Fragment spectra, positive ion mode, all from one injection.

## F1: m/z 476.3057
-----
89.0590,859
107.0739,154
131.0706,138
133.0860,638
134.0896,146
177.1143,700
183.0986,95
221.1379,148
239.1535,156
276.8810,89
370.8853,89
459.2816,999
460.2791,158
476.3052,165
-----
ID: Best ion formula, uncertain: C20H46NO11+. (p = 0.75). Retention time: 45 s.
Peak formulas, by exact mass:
89.0590 C4H9O2+
131.0706 C6H11O3+
133.0860 C6H13O3+
177.1143 C11H15NO+•
221.1379 C10H21O5+
459.2816 C20H43O11+ (loss of NH3)
476.3052 C20H46NO11+ precursor

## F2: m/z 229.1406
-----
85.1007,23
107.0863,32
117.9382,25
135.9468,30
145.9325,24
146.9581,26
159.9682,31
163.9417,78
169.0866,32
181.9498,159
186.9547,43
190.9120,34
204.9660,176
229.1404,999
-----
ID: Low-mass fragments fit 85.1007 C6H13+. No confident formula. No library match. Retention time: 53 s.

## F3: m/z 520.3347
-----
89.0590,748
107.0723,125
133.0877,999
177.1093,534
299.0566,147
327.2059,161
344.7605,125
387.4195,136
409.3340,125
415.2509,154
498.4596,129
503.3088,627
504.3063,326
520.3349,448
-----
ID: Best ion formula, uncertain: C22H50NO12+. Retention time: 59 s.

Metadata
Sample origin: Homo sapiens
Instrument: maXis
Extract: 90% ethanol
Method: RP C18 LC-MS/MS positive, maXis qTOF
Material: feces (swab extract)
Data set: AMG 500 antibiotics 09222016
Repository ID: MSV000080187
